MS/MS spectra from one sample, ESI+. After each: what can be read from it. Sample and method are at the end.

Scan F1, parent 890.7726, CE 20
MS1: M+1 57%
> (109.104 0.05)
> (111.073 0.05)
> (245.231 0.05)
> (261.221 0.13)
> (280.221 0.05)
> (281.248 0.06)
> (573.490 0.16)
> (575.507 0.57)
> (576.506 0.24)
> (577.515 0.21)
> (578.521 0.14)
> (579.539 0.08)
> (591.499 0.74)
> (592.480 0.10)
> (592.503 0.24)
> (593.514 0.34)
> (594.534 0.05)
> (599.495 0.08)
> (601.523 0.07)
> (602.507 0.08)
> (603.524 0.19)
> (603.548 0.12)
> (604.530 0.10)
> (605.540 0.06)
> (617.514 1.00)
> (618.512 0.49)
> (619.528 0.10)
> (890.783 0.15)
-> Tentative composition C55H102NO7+. What was isolated is the M+2 isotope of that ion. (p = 0.79). Eluted at 7.6 min.

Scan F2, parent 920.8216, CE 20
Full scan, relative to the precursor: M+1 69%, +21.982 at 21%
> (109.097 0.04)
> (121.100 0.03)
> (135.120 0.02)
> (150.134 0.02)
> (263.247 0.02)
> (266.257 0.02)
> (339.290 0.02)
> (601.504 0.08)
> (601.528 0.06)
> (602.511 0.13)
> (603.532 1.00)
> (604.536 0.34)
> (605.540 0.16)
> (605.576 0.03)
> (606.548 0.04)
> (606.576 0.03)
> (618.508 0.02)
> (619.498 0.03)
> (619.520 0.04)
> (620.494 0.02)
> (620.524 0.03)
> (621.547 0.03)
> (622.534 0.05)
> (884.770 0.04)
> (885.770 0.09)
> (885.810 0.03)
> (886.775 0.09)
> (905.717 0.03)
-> Tentative composition C57H110NO7+. Class: Glycerolipids. (p = 0.87). Eluted at 7.7 min.
Assigned peaks: 601.504 C35H69O7+ | 603.532 C39H71O4+ | 606.548 C38H72NO4+

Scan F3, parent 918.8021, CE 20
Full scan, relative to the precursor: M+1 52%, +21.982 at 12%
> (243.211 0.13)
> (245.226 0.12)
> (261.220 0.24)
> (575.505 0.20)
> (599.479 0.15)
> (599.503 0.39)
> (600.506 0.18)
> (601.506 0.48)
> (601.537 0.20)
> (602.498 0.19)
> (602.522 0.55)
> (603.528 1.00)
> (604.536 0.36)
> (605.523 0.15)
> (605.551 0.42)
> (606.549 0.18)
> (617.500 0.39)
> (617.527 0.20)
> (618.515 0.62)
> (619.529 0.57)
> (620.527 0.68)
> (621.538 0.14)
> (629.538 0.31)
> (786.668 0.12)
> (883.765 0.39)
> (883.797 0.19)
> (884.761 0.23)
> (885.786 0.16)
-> The ion is C57H108NO7+. Class: Glycerolipids. A better scan would help confirm this. (p = 0.96). Eluted at 7.6 min.
Assigned peaks: 243.211 C18H27+ | 245.226 C18H29+ | 261.220 C18H29O+ | 575.505 C37H67O4+ | 601.506 C35H69O7+ | 601.537 C36H73O6+ | 602.498 C34H68NO7+ | 604.536 C38H70NO4+ | 605.551 C39H73O4+ | 606.549 C38H72NO4+ | 618.515 C38H68NO5+ | 619.529 C39H71O5+ | 620.527 C38H70NO5+ | 629.538 C37H73O7+

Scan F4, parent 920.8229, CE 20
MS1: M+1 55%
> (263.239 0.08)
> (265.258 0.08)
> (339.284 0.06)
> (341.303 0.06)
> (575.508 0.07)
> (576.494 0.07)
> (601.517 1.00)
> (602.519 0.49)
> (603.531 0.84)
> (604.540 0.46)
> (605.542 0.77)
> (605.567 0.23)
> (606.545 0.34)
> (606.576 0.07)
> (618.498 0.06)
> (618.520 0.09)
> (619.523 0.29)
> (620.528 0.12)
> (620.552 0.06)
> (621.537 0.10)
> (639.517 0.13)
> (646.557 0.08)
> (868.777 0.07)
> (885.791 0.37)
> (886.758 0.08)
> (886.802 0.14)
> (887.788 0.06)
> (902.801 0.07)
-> The ion is C57H110NO7+. Class: Glycerolipids. (p = 0.99). Eluted at 7.8 min.
Assigned peaks: 263.239 C18H31O+ | 575.508 C37H67O4+ | 603.531 C39H71O4+ | 620.552 C35H74NO7+ | 639.517 C38H71O7+ | 868.777 C56H102NO5+ (loss of CH8O2) | 885.791 C57H105O6+ (loss of H2O + NH3)

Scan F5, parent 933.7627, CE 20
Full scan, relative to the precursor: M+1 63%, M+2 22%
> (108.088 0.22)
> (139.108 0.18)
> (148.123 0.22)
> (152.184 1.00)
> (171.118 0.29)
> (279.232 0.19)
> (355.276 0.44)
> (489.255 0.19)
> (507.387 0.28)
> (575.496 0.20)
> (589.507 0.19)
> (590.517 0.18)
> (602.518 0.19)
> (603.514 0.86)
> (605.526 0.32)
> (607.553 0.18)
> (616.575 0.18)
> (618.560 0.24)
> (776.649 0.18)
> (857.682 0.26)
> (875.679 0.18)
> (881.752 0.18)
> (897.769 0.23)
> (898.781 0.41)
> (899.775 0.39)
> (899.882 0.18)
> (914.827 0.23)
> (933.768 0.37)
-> The ion is C59H101N2O6+. Another ion of the same compound would help confirm this. (p = 0.93). Eluted at 7.7 min.
Assigned peaks: 171.118 C13H15+ | 279.232 C18H31O2+ | 355.276 C23H35N2O+ | 575.496 C39H63N2O+ | 590.517 C37H68NO4+ | 602.518 C38H68NO4+ | 933.768 precursor

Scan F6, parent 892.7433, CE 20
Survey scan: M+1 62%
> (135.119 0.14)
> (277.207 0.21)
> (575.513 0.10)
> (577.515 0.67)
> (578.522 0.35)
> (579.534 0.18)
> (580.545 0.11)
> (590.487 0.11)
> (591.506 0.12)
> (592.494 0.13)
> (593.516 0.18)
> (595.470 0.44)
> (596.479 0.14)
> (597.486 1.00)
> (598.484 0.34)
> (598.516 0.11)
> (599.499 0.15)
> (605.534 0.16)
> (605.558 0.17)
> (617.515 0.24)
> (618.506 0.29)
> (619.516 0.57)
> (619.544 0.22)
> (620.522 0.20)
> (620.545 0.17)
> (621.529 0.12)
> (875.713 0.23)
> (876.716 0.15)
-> The ion is C57H98NO6+. Class: Glycerolipids. A better scan would help confirm this. (p = 0.91). Eluted at 7.8 min.
Assigned peaks: 579.534 C37H71O4+ | 580.545 C40H70NO+ | 592.494 C36H66NO5+ | 593.516 C37H69O5+ | 595.470 C39H63O4+ | 597.486 C39H65O4+ | 598.484 C38H64NO4+ | 605.534 C42H69O2+ | 617.515 C39H69O5+ | 618.506 C38H68NO5+ | 619.544 C43H71O2+ | 620.545 C42H70NO2+ | 621.529 C42H69O3+ | 875.713 C57H95O6+ (loss of NH3) | 876.716 C56H94NO6+ (loss of CH4)

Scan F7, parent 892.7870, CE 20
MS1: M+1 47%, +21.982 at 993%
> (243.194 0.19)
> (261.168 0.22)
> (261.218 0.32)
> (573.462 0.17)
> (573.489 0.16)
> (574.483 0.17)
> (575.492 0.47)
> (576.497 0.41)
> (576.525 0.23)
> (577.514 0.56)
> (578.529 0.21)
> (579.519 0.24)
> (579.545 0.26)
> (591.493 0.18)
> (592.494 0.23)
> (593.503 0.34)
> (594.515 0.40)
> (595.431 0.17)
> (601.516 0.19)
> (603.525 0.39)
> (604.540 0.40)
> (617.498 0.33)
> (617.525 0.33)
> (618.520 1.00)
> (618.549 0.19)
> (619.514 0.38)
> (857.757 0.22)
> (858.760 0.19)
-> The ion is C55H104NO7+. Class: Glycerolipids. What was isolated is the M+2 isotope of that ion. (p = 0.90). Eluted at 7.6 min.

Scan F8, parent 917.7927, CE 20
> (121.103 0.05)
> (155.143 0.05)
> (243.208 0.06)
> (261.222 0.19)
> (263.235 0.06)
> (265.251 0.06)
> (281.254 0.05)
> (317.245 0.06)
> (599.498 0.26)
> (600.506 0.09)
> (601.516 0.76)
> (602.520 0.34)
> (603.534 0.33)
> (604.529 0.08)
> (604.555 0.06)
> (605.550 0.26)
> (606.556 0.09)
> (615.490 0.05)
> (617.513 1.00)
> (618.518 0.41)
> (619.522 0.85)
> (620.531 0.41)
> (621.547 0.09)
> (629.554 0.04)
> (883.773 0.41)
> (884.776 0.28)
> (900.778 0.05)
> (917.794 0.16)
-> The ion is C57H106NO7+. Class: Glycerolipids. What was isolated is the M+1 isotope of that ion. (p = 0.97). Eluted at 7.6 min.

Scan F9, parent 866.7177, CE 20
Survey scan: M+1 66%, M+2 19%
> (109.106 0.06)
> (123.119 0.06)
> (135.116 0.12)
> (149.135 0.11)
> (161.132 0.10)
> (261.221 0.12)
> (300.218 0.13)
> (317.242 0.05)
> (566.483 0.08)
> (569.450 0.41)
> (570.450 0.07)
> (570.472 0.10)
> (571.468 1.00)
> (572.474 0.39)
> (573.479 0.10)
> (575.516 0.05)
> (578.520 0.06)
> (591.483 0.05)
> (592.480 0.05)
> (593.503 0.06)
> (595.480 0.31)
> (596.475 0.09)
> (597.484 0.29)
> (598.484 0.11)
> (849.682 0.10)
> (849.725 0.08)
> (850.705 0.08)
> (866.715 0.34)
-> The ion is C55H96NO6+. Eluted at 7.6 min.

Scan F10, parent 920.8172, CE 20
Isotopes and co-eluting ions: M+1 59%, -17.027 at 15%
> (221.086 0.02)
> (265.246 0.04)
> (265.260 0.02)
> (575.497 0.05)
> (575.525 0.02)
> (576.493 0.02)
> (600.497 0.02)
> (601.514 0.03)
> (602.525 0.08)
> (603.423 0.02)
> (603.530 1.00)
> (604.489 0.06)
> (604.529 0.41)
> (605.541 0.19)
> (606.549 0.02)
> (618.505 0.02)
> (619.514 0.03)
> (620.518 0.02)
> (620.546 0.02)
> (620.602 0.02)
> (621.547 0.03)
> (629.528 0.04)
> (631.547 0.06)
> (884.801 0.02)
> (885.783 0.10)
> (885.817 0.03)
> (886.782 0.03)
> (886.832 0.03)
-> Tentative composition C57H110NO7+. Eluted at 7.7 min.

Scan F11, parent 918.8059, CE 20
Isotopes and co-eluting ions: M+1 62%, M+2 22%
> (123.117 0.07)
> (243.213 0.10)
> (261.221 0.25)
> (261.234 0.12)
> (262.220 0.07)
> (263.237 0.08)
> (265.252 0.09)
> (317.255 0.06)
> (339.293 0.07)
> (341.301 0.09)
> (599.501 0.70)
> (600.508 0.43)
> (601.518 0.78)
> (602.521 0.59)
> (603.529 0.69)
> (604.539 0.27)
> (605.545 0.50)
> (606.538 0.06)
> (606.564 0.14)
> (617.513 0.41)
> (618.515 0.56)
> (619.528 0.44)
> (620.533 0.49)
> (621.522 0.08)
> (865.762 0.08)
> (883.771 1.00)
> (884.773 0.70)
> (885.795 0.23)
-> Tentative composition C57H106NO7+. What was isolated is the M+2 isotope of that ion. (p = 0.77). Eluted at 7.6 min.

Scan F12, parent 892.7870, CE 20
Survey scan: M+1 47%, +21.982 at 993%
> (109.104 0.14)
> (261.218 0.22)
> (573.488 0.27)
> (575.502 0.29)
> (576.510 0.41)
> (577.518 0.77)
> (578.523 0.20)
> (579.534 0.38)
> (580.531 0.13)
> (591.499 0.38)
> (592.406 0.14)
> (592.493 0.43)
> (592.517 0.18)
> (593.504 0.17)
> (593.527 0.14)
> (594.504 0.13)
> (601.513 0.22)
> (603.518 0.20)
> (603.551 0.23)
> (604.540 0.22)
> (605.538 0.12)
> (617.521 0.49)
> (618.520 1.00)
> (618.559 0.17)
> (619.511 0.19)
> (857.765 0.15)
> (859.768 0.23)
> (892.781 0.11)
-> The ion is C55H104NO7+. Class: Glycerolipids. What was isolated is the M+2 isotope of that ion. (p = 0.93). Eluted at 7.6 min.

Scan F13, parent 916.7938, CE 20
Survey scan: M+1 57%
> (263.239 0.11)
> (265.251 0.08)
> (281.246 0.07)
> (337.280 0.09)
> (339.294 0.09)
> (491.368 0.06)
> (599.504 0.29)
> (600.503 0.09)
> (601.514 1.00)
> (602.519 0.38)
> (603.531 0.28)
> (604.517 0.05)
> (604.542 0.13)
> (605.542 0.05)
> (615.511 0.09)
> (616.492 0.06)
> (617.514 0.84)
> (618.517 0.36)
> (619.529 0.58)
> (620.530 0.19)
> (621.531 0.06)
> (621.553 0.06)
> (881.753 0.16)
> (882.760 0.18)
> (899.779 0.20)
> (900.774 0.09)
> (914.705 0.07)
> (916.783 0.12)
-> The ion is C57H106NO7+. Class: Glycerolipids. (p = 1.00). Eluted at 7.7 min.
Assigned peaks: 263.239 C18H31O+ | 281.246 C18H33O2+ | 491.368 C37H47+ | 599.504 C39H67O4+ | 600.503 C38H66NO4+ | 604.517 C34H70NO7+ | 616.492 C38H66NO5+ | 617.514 C39H69O5+ | 619.529 C39H71O5+ | 882.760 C56H100NO6+ (loss of CH6O) | 900.774 C56H102NO7+ (loss of CH4)

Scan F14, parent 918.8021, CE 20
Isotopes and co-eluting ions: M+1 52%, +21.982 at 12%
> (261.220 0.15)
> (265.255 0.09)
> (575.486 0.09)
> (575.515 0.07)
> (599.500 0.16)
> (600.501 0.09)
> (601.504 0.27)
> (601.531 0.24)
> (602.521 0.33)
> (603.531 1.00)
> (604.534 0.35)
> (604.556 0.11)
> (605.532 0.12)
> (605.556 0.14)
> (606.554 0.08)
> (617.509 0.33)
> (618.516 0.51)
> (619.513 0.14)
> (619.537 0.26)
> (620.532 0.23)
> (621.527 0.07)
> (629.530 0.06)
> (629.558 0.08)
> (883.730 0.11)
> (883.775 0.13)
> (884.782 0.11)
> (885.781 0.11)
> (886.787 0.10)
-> The ion is C57H106NO7+. What was isolated is the M+2 isotope of that ion. Eluted at 7.6 min.

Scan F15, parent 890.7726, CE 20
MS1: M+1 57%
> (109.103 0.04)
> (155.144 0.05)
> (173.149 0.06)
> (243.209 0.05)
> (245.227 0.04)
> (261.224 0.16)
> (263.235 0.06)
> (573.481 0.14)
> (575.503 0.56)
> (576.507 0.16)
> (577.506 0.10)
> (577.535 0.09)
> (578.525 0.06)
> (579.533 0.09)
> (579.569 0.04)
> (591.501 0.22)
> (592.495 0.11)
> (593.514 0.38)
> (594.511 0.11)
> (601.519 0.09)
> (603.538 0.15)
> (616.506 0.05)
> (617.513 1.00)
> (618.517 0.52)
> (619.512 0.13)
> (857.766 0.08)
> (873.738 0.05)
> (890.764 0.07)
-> Tentative composition C55H102NO7+. Eluted at 7.6 min.

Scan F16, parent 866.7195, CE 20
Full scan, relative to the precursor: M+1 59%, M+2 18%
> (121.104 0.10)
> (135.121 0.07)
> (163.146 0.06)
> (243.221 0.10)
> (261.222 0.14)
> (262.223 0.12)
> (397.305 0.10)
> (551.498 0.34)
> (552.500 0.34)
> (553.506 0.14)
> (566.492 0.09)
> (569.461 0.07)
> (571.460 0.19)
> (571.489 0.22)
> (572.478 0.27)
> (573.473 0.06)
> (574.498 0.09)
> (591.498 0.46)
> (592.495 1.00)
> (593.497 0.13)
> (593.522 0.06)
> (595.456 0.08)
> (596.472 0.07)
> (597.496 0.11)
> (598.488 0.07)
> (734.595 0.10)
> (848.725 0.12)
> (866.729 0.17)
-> Tentative composition C55H96NO6+. Class: Glycerolipids. (p = 0.80). Eluted at 7.6 min.
Assigned peaks: 261.222 C18H29O+ | 552.500 C34H66NO4+ | 569.461 C37H61O4+ | 574.498 C40H64NO+ | 591.498 C37H67O5+ | 592.495 C36H66NO5+ | 596.472 C38H62NO4+ | 598.488 C38H64NO4+ | 866.729 precursor

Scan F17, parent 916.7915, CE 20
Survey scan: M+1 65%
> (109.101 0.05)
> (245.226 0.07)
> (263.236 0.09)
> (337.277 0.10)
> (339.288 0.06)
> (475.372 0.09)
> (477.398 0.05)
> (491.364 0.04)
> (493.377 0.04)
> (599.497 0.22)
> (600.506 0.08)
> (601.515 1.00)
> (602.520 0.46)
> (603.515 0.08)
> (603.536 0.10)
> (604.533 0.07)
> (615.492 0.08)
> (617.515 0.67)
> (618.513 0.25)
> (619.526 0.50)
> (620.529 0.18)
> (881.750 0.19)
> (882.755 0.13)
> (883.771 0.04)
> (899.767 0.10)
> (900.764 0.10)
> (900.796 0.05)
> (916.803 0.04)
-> The ion is C57H106NO7+. Class: Glycerolipids. (p = 1.00). Eluted at 7.7 min.
Assigned peaks: 109.101 C8H13+ | 245.226 C18H29+ | 263.236 C18H31O+ | 339.288 C21H39O3+ | 603.536 C39H71O4+ | 604.533 C38H70NO4+ | 617.515 C39H69O5+ | 618.513 C38H68NO5+ | 882.755 C56H100NO6+ (loss of CH6O) | 899.767 C57H103O7+ (loss of NH3) | 900.764 C56H102NO7+ (loss of CH4) | 916.803 precursor

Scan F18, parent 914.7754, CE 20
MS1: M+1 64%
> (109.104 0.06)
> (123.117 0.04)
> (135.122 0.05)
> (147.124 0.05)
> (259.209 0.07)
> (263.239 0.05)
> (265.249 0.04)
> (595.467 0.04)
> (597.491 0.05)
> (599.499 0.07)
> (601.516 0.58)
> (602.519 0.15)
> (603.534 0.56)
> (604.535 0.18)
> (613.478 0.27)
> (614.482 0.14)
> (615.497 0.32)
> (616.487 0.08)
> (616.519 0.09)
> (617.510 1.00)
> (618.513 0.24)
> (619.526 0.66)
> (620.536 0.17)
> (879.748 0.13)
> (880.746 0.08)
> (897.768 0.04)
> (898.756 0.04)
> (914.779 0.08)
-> The ion is C57H104NO7+. Class: Glycerolipids. (p = 0.99). Eluted at 7.6 min.
Assigned peaks: 263.239 C18H31O+ | 597.491 C39H65O4+ | 601.516 C39H69O4+ | 603.534 C39H71O4+ | 604.535 C38H70NO4+ | 614.482 C38H64NO5+ | 615.497 C39H67O5+ | 616.519 C35H70NO7+ | 619.526 C39H71O5+ | 879.748 C57H99O6+ (loss of H2O + NH3) | 880.746 C56H98NO6+ (loss of CH6O) | 898.756 C56H100NO7+ (loss of CH4) | 914.779 precursor

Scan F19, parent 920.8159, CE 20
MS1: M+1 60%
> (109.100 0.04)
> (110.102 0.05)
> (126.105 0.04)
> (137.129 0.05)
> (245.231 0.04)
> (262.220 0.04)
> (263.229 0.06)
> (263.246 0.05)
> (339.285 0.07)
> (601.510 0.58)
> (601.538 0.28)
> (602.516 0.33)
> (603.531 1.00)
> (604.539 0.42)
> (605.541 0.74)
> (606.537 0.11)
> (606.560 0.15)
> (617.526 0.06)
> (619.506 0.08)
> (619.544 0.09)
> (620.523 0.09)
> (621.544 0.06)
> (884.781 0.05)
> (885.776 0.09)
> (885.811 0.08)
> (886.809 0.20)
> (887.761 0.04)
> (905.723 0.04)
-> The ion is C57H108NO7+. Class: Glycerolipids. What was isolated is the M+2 isotope of that ion. (p = 0.91). Eluted at 7.8 min.

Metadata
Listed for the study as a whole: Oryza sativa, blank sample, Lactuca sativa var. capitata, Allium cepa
Instrument: Waters Xevo G2 Q-Tof
Sample: organism: Glycine max; biomaterial provider: NARO Genebank; bio material: MAFF:JP28856; tissue: seed; cultivar: Misuzu
Dataset: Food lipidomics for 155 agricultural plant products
